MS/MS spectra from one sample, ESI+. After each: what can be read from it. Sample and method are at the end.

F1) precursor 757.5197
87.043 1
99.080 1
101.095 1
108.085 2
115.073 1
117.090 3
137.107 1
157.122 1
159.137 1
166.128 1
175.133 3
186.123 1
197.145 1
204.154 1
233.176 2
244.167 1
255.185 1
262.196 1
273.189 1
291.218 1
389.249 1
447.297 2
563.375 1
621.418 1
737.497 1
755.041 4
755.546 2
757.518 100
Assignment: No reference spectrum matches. No formula scored well. Small ions: 157.122 C9H17O2+, 137.107 C8H13N2+. Observed at 8.1 min.

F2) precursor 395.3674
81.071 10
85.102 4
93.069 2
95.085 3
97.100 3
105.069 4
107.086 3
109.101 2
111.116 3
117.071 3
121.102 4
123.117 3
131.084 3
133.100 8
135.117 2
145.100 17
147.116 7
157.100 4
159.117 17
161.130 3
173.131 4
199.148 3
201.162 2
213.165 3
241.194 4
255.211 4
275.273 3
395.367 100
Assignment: Ion formula probably C29H47+. Estimated probability 0.88. Observed at 8.2 min.
Peak formulas, by exact mass: m/z 395.367 C29H47+ (precursor); m/z 275.273 C20H35+; m/z 241.194 C18H25+; m/z 199.148 C15H19+; m/z 173.131 C13H17+; m/z 159.117 C12H15+; m/z 157.100 C12H13+; m/z 147.116 C11H15+; m/z 145.100 C11H13+; m/z 135.117 C10H15+; m/z 133.100 C10H13+; m/z 131.084 C10H11+; m/z 123.117 C9H15+; m/z 111.116 C8H15+; m/z 109.101 C8H13+; m/z 105.069 C8H9+; m/z 97.100 C7H13+; m/z 95.085 C7H11+; m/z 93.069 C7H9+; m/z 85.102 C6H13+
Ranked candidates: Ikshusterol, CCC(CCC(C)C1CCC2C3C(O)C=C4CC(O)CCC4(C)C3CCC12C)C(C)C as [M+H-2H2O]+ 0.19; Stigmast-4-ene-3,6-diol, CCC(CCC(C)C1CCC2C3CC(O)C4=CC(O)CCC4(C)C3CCC12C)C(C)C as [M+H-2H2O]+ 0.04; CCC(CCC(C)C1CCC2C3C=CC4=CC=CCC4(C)C3CCC12C)C(C)C as [M+H]+ 0.04; not listed 0.73

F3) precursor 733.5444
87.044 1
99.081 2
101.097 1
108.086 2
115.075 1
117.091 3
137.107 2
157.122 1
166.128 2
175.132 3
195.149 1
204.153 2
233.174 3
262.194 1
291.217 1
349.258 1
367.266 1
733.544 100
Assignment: C38H78NaO11+; most likely C38H78O11 as [M+Na]+. No structure assigned. Another ion of the same compound would help confirm this. Estimated probability 0.80. Observed at 8.2 min.
Peak formulas, by exact mass: m/z 733.544 C38H78NaO11+ (precursor); m/z 349.258 C18H37O6+; m/z 291.217 C15H31O5+; m/z 233.174 C12H25O4+; m/z 175.132 C9H19O3+; m/z 157.122 C9H17O2+; m/z 117.091 C6H13O2+; m/z 115.075 C6H11O2+; m/z 101.097 C6H13O+; m/z 99.081 C6H11O+; m/z 87.044 C4H7O2+

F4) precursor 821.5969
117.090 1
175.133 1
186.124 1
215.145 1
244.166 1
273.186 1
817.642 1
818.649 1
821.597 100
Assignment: Ion formula probably C42H86NaO13+. Another ion of the same compound would help confirm this. Estimated probability 0.79. Observed at 8.2 min.
Peak formulas, by exact mass: m/z 821.597 C42H86NaO13+ (precursor); m/z 175.133 C9H19O3+; m/z 117.090 C6H13O2+

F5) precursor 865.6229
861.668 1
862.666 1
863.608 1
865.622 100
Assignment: Ion formula probably C44H90NaO14+. Another ion of the same compound would help confirm this. Observed at 8.2 min.

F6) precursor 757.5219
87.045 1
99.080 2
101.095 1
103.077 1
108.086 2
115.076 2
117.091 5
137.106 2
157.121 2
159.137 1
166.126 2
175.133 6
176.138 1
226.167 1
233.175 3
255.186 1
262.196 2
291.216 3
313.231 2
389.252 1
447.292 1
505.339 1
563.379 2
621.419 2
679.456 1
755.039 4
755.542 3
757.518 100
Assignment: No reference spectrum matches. No formula scored well. Small ions: 117.091 C6H13O2+, 99.080 C6H11O+. Observed at 8.1 min.

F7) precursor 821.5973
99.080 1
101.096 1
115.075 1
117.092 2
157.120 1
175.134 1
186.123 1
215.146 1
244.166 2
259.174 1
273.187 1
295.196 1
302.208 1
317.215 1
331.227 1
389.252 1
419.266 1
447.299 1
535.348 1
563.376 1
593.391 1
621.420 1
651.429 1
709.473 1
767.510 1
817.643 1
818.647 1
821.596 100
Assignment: Ion formula probably C42H86NaO13+. Another ion of the same compound would help confirm this. Estimated probability 0.77. Observed at 8.2 min.
Peak formulas, by exact mass: m/z 821.596 C42H86NaO13+ (precursor); m/z 651.429 C31H64NaO12+; m/z 621.420 C30H62NaO11+; m/z 563.376 C27H56NaO10+; m/z 331.227 C21H31O3+; m/z 117.092 C6H13O2+; m/z 115.075 C6H11O2+; m/z 101.096 C6H13O+; m/z 99.080 C6H11O+

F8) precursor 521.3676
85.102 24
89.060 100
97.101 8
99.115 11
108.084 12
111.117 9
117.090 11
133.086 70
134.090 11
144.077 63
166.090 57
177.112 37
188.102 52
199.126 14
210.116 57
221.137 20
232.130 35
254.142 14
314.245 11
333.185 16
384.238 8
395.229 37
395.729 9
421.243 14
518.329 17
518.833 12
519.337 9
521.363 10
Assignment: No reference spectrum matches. No formula scored well. Small ions: 97.101 C7H13+, 89.060 C4H9O2+, 85.102 C6H13+. Observed at 8.1 min.

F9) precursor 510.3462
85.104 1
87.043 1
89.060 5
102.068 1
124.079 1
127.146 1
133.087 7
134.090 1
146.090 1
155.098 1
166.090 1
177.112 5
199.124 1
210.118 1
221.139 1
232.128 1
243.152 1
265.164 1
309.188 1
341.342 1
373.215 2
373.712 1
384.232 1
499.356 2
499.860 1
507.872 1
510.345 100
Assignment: Ion formula probably C25H54NO5P2+. This scan alone may not settle the call. Observed at 8.1 min.

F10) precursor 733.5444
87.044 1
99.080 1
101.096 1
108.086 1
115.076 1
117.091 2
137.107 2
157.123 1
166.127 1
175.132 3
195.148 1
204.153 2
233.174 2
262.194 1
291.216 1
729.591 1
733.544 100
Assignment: C38H78NaO11+; most likely C38H78O11 as [M+Na]+. No structure assigned. Another ion of the same compound would help confirm this. Estimated probability 0.81. Observed at 8.2 min.
Peak formulas, by exact mass: m/z 733.544 C38H78NaO11+ (precursor); m/z 291.216 C15H31O5+; m/z 233.174 C12H25O4+; m/z 175.132 C9H19O3+; m/z 157.123 C9H17O2+; m/z 117.091 C6H13O2+; m/z 115.076 C6H11O2+; m/z 101.096 C6H13O+; m/z 99.080 C6H11O+; m/z 87.044 C4H7O2+

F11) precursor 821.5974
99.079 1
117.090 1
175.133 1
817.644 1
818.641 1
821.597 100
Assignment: Ion formula probably C42H86NaO13+. Another ion of the same compound would help confirm this. Estimated probability 0.78. Observed at 8.1 min.
Peak formulas, by exact mass: m/z 821.597 C42H86NaO13+ (precursor); m/z 175.133 C9H19O3+; m/z 117.090 C6H13O2+; m/z 99.079 C6H11O+

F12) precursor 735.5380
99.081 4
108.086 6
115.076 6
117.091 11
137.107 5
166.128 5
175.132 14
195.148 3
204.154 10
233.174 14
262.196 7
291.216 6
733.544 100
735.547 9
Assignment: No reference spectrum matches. No formula scored well. Small ions: 117.091 C6H13O2+, 115.076 C6H11O2+. Observed at 8.2 min.

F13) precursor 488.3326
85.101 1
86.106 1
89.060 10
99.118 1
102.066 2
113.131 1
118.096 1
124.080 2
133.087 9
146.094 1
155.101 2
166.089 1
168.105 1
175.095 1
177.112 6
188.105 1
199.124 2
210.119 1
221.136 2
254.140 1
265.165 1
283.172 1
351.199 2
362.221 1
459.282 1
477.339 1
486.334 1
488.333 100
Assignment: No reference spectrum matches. No formula scored well. Small ions: 113.131 C8H17+, 89.060 C4H9O2+, 85.101 C6H13+. Observed at 8.1 min.

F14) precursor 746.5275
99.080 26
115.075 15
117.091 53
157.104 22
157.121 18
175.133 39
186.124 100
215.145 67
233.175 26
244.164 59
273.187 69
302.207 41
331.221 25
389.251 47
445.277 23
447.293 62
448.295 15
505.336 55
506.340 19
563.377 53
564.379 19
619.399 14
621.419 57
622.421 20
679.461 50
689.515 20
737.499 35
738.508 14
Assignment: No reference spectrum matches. No formula scored well. Small ions: 117.091 C6H13O2+, 115.075 C6H11O2+, 99.080 C6H11O+. Observed at 8.1 min.

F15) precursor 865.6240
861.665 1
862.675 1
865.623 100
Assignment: Ion formula probably C44H90NaO14+. Another ion of the same compound would help confirm this. Observed at 8.2 min.

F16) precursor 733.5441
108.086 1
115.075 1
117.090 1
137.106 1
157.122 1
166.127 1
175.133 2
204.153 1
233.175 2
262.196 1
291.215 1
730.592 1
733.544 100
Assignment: C38H78NaO11+; most likely C38H78O11 as [M+Na]+. No structure assigned. Likely class: Organooxygen compounds. Another ion of the same compound would help confirm this. Estimated probability 0.86. Observed at 8.2 min.
Peak formulas, by exact mass: m/z 733.544 C38H78NaO11+ (precursor); m/z 291.215 C15H31O5+; m/z 233.175 C12H25O4+; m/z 175.133 C9H19O3+; m/z 157.122 C9H17O2+; m/z 117.090 C6H13O2+; m/z 115.075 C6H11O2+

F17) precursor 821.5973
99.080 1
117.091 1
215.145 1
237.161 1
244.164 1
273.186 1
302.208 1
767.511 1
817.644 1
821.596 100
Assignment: Ion formula probably C42H86NaO13+. Another ion of the same compound would help confirm this. Observed at 8.2 min.

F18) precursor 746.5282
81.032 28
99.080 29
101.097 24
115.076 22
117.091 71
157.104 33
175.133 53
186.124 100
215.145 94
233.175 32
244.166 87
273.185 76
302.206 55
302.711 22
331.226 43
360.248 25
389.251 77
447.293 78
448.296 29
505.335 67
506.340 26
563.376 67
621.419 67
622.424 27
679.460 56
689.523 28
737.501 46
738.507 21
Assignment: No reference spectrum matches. No formula scored well. Small ions: 117.091 C6H13O2+, 115.076 C6H11O2+, 101.097 C6H13O+, 99.080 C6H11O+. Observed at 8.1 min.

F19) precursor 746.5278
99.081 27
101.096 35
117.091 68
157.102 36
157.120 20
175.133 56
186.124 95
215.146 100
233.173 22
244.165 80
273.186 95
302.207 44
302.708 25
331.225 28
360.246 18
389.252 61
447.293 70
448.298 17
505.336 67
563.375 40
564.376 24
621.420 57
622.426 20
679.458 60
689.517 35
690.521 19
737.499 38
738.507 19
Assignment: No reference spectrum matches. No formula scored well. Small ions: 117.091 C6H13O2+, 101.096 C6H13O+, 99.081 C6H11O+. Observed at 8.1 min.
